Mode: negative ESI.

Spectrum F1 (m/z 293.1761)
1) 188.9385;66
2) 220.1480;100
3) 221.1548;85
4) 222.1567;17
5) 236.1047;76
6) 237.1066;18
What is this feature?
C17H25O4-; most likely C17H26O4 as [M-H]-. No structure assigned. RT = 318 s

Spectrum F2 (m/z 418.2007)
1) 190.1008;100 [C12H14O2-•]
2) 201.1138;72 [C11H13N4-]
3) 252.0866;48
4) 294.9027;37
5) 310.8759;36
6) 376.8587;28
7) 418.2021;77 [C22H24N7O2- precursor]
Identity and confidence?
Tentative composition C22H24N7O2-. This scan alone may not settle the call. (p = 0.79). RT = 318 s

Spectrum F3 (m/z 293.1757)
1) 188.9399;35
2) 192.1147;21 [C12H16O2-•]
3) 193.1187;13
4) 220.1483;100
5) 221.1554;99 [C14H21O2- (loss of C3H4O2)]
6) 222.1577;33
7) 236.1062;71 [C13H16O4-•]
What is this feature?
C17H25O4-; most likely C17H26O4 as [M-H]-. No structure assigned. This scan alone may not settle the call. (p = 0.73). RT = 319 s.
Possible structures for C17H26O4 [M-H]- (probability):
27% 6-Gingerol, CCCCCC(O)CC(=O)CCc1ccc(O)c(OC)c1
5% Embelin, CCCCCCCC=CCCc1c(O)c(O)cc(O)c1O
68% none of these

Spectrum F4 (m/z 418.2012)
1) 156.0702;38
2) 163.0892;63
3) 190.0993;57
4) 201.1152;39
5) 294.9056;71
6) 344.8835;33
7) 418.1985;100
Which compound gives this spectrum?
Tentative composition C22H24N7O2-. This scan alone may not settle the call. RT = 319 s

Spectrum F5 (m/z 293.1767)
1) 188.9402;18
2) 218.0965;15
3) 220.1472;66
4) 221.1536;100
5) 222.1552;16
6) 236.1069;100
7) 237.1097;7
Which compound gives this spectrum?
Composition C17H25O4-; not identified further. This scan alone may not settle the call. RT = 320 s

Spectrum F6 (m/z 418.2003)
1) 163.0865;24 [C7H9N5-•]
2) 190.0974;100 [C8H10N6-•]
3) 218.0972;26 [C16H12N-]
4) 228.9356;28
5) 252.0923;24
6) 268.9211;19
7) 294.9044;20
8) 310.8801;28
9) 418.2011;87 [C22H24N7O2- precursor]
What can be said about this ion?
Tentative composition C22H24N7O2-. This scan alone may not settle the call. (p = 0.84). RT = 320 s

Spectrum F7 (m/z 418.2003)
1) 163.0887;41 [C9H11N2O-]
2) 190.0989;91 [C10H12N3O-]
3) 310.1269;29
4) 310.8812;29
5) 350.9253;28
6) 418.2016;100 [C22H24N7O2- precursor]
Identity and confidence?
C22H24N7O2-; most likely C22H25N7O2 as [M-H]-. No structure assigned. This scan alone may not settle the call. (p = 0.71). RT = 322 s.
Possible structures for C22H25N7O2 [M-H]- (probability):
28% Cn1cc(-c2[nH]c3cc(NC(=O)C(N)C4CCCCC4)cc4c3c2C=NNC4=O)cn1
72% none of these

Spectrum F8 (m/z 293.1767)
1) 188.9384;4
2) 220.1476;55 [C14H20O2-•]
3) 221.1547;100 [C14H21O2- (loss of C3H4O2)]
4) 222.1588;10
5) 236.1060;49 [C13H16O4-•]
6) 237.1097;4
What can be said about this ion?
[M-H]- of C17H26O4; a weak lead is CC(C)(C)C1=CC(O)(CCC(=O)O)C=C(C(C)(C)C)C1=O or something close to it. (p = 0.51). RT = 323 s.
Possible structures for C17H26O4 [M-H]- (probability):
44% CC(C)(C)C1=CC(O)(CCC(=O)O)C=C(C(C)(C)C)C1=O
10% 2-(3,5-ditert-butyl-4-hydroxyphenoxy)propanoic acid, CC(Oc1cc(C(C)(C)C)c(O)c(C(C)(C)C)c1)C(=O)O
46% none of these

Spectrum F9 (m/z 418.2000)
1) 163.0882;62 [C9H11N2O-]
2) 190.0978;51 [C10H12N3O-]
3) 294.9017;29
4) 329.0953;29
5) 347.1638;24 [C19H19N6O- (loss of C3H5NO)]
6) 378.8764;29
7) 398.8441;25
8) 418.1994;100 [C22H24N7O2- precursor]
Annotation?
C22H24N7O2-; most likely C22H25N7O2 as [M-H]-. No structure assigned. This scan alone may not settle the call. (p = 0.73). RT = 323 s.
Possible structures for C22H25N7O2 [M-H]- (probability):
13% Cc1n[nH]c(C)c1Cc1c(C(=O)N2CCC(c3ccnc4ccnn34)CC2)noc1C
6% Cn1cc(-c2[nH]c3cc(NC(=O)C(N)C4CCCCC4)cc4c3c2C=NNC4=O)cn1
81% none of these

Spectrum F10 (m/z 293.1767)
1) 188.9414;14
2) 192.1156;5
3) 220.1477;76 [C14H20O2-•]
4) 221.1549;100 [C14H21O2- (loss of C3H4O2)]
5) 222.1577;14
6) 236.1058;66 [C13H16O4-•]
7) 237.1089;14
Identity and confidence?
[M-H]- of C17H26O4; a weak lead is CC(C)(C)C1=CC(O)(CCC(=O)O)C=C(C(C)(C)C)C1=O or something close to it. (p = 0.51). RT = 324 s.
Possible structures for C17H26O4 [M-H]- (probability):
44% CC(C)(C)C1=CC(O)(CCC(=O)O)C=C(C(C)(C)C)C1=O
10% 2-(3,5-ditert-butyl-4-hydroxyphenoxy)propanoic acid, CC(Oc1cc(C(C)(C)C)c(O)c(C(C)(C)C)c1)C(=O)O
46% none of these

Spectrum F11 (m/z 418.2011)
1) 163.0876;74 [C9H11N2O-]
2) 164.0912;18
3) 185.1544;18
4) 190.0980;82 [C10H12N3O-]
5) 199.0969;18
6) 220.1474;25 [C14H20O2-•]
7) 252.0888;26 [C13H10N5O-]
8) 294.9075;23
9) 310.1332;28
10) 418.1985;100 [C22H24N7O2- precursor]
Annotation?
C22H24N7O2-; most likely C22H25N7O2 as [M-H]-. No structure assigned. (p = 0.72). RT = 324 s

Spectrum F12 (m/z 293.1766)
1) 188.9394;9
2) 193.1207;4
3) 218.0961;8
4) 220.1469;60 [C14H20O2-•]
5) 221.1547;100 [C14H21O2- (loss of C3H4O2)]
6) 222.1591;12
7) 236.1067;57
8) 237.1100;11
Which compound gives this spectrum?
Composition C17H25O4-; not identified further. This scan alone may not settle the call. (p = 0.97). RT = 326 s

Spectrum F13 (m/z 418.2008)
1) 163.0875;59 [C9H11N2O-]
2) 190.0991;100 [C10H12N3O-]
3) 198.0891;12
4) 199.0981;15 [C11H11N4-]
5) 201.1159;15 [C13H15NO-•]
6) 218.0937;14 [C11H12N3O2-]
7) 281.0977;11
8) 294.9052;18
9) 310.1311;14 [C16H16N5O2-]
10) 418.2019;55 [C22H24N7O2- precursor]
Which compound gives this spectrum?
C22H24N7O2-; most likely C22H25N7O2 as [M-H]-. No structure assigned. (p = 0.74). RT = 326 s

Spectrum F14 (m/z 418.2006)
1) 118.0407;18 [C6H4N3-]
2) 148.0654;9
3) 163.0871;41 [C9H11N2O-]
4) 188.0827;9 [C10H10N3O-]
5) 190.1002;74 [C12H14O2-•]
6) 199.1006;14 [C13H13NO-•]
7) 201.1152;14 [C11H13N4-]
8) 252.0891;9 [C13H10N5O-]
9) 310.1309;16 [C16H16N5O2-]
10) 418.2018;100 [C22H24N7O2- precursor]
Which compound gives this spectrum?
C22H24N7O2-; most likely C22H25N7O2 as [M-H]-. No structure assigned. (p = 0.74). RT = 327 s

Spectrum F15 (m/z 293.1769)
1) 188.9414;5
2) 192.1149;4
3) 220.1470;37 [C14H20O2-•]
4) 221.1548;100 [C14H21O2- (loss of C3H4O2)]
5) 222.1582;12
6) 236.1057;44 [C13H16O4-•]
7) 237.1084;8
What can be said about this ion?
[M-H]- of C17H26O4; a weak lead is CC(C)(C)C1=CC(O)(CCC(=O)O)C=C(C(C)(C)C)C1=O or something close to it. (p = 0.51). RT = 327 s.
Possible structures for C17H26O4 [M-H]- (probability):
44% CC(C)(C)C1=CC(O)(CCC(=O)O)C=C(C(C)(C)C)C1=O
10% 2-(3,5-ditert-butyl-4-hydroxyphenoxy)propanoic acid, CC(Oc1cc(C(C)(C)C)c(O)c(C(C)(C)C)c1)C(=O)O
46% none of these

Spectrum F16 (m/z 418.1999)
1) 118.0413;24 [C6H4N3-]
2) 148.0650;27 [C8H8N2O-•]
3) 163.0873;48 [C9H11N2O-]
4) 190.0995;77 [C10H12N3O-]
5) 191.1022;16
6) 199.1004;13 [C13H13NO-•]
7) 201.1156;25 [C11H13N4-]
8) 252.0886;20 [C13H10N5O-]
9) 310.1351;17
10) 418.2000;100 [C22H24N7O2- precursor]
Identity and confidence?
C22H24N7O2-; most likely C22H25N7O2 as [M-H]-. No structure assigned. (p = 0.73). RT = 330 s

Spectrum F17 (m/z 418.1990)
1) 163.0874;58 [C9H11N2O-]
2) 190.0994;75 [C10H12N3O-]
3) 191.1038;17
4) 199.1000;11
5) 201.1160;26 [C13H15NO-•]
6) 252.0920;14
7) 259.0850;13
8) 310.1311;24 [C16H16N5O2-]
9) 418.2002;100 [C22H24N7O2- precursor]
What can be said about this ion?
C22H24N7O2-; most likely C22H25N7O2 as [M-H]-. No structure assigned. (p = 0.76). RT = 331 s

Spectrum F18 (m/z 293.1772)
1) 188.9395;9
2) 192.1164;8
3) 220.1474;52 [C14H20O2-•]
4) 221.1544;100 [C14H21O2- (loss of C3H4O2)]
5) 222.1590;13
6) 236.1064;56 [C13H16O4-•]
7) 237.1101;6
Best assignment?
[M-H]- of C17H26O4; a weak lead is CC(C)(C)C1=CC(O)(CCC(=O)O)C=C(C(C)(C)C)C1=O or something close to it. (p = 0.51). RT = 333 s.
Possible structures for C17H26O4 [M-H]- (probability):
44% CC(C)(C)C1=CC(O)(CCC(=O)O)C=C(C(C)(C)C)C1=O
10% 2-(3,5-ditert-butyl-4-hydroxyphenoxy)propanoic acid, CC(Oc1cc(C(C)(C)C)c(O)c(C(C)(C)C)c1)C(=O)O
46% none of these

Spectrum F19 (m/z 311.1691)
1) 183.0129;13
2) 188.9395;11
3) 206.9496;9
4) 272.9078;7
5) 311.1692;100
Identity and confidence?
Composition C17H27O3S-; not identified further. This scan alone may not settle the call. RT = 412 s

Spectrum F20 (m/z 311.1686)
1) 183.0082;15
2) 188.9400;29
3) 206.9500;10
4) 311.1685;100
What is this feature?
Tentative composition C17H27O3S-. This scan alone may not settle the call. RT = 416 s

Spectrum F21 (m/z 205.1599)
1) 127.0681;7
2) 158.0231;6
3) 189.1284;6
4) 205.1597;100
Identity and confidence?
C14H21O-; most likely C14H22O as [M-H]-. No structure assigned. RT = 478 s

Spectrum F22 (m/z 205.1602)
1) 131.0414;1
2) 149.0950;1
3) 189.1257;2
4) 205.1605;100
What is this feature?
C14H21O-; most likely C14H22O as [M-H]-. No structure assigned. RT = 496 s

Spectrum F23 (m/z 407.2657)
1) 152.9686;20 [C2HO8-]
2) 389.2542;100 [C20H37O7- (loss of H2O)]
3) 389.8358;10
4) 390.2576;41
5) 407.2661;81 [C20H39O8- precursor]
Identity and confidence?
Tentative composition C20H39O8-. This scan alone may not settle the call. (p = 0.80). RT = 502 s

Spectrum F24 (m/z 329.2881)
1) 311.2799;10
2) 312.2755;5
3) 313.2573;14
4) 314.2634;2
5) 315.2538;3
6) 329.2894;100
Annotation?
Tentative composition C20H41OS-. This scan alone may not settle the call. RT = 504 s

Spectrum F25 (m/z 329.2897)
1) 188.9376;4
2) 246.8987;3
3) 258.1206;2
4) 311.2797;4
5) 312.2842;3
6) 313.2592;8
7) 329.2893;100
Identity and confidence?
Tentative composition C20H41OS-. This scan alone may not settle the call. RT = 508 s

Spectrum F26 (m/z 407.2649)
1) 389.2553;100 [C20H37O7- (loss of H2O)]
2) 390.2570;26
3) 391.2586;11
4) 407.2638;19 [C20H39O8- precursor]
Annotation?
Tentative composition C20H39O8-. This scan alone may not settle the call. (p = 0.80). RT = 509 s

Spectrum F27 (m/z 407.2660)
1) 152.9691;5
2) 389.2545;100 [C20H37O7- (loss of H2O)]
3) 390.2581;24
4) 407.2669;20 [C20H39O8- precursor]
Identity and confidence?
Tentative composition C20H39O8-. This scan alone may not settle the call. (p = 0.80). RT = 510 s

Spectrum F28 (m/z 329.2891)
1) 311.2768;7 [C20H39S- (loss of H2O)]
2) 312.2814;4
3) 313.2567;7 [C19H37OS- (loss of CH4)]
4) 314.2581;3
5) 329.2888;100 [C20H41OS- precursor]
What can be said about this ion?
Tentative composition C20H41OS-. This scan alone may not settle the call. (p = 0.78). RT = 510 s

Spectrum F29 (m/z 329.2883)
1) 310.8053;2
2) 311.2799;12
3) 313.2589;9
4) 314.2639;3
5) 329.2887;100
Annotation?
Tentative composition C20H41OS-. This scan alone may not settle the call. RT = 512 s

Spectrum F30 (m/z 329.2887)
1) 311.2780;9 [C20H39S- (loss of H2O)]
2) 313.2585;15 [C19H37OS- (loss of CH4)]
3) 329.2889;100 [C20H41OS- precursor]
Which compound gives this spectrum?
Tentative composition C20H41OS-. This scan alone may not settle the call. (p = 0.78). RT = 513 s

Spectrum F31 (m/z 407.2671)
1) 389.2557;100 [C20H37O7- (loss of H2O)]
2) 390.2563;23
3) 391.2363;6
4) 407.2640;40 [C20H39O8- precursor]
What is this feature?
Tentative composition C20H39O8-. This scan alone may not settle the call. (p = 0.79). RT = 514 s

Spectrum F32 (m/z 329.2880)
1) 311.2766;5
2) 312.2820;3
3) 313.2559;8 [C19H37OS- (loss of CH4)]
4) 329.2889;100 [C20H41OS- precursor]
Identity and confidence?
Tentative composition C20H41OS-. This scan alone may not settle the call. (p = 0.78). RT = 514 s

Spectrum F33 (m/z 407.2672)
1) 127.0075;7
2) 389.2552;100 [C20H37O7- (loss of H2O)]
3) 390.2562;23
4) 391.2552;5
5) 407.2656;42 [C20H39O8- precursor]
Which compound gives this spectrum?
Tentative composition C20H39O8-. This scan alone may not settle the call. (p = 0.78). RT = 515 s

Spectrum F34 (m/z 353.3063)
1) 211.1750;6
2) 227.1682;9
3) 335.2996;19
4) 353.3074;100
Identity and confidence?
C22H41O3-; most likely C22H42O3 as [M-H]-. No structure assigned. RT = 516 s

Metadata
Instrument: Bruker timsTOF
Study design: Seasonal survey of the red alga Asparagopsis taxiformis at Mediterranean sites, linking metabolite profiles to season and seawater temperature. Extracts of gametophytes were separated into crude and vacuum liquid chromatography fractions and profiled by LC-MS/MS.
Run details: run type: blank
Study: Seasonal Signatures in Asparagopsis taxiformis (Rhodophyta) Holobiont: Linking Epiphytic Microbial Communities, Metabolite Profiles, and Bioactivity
Repository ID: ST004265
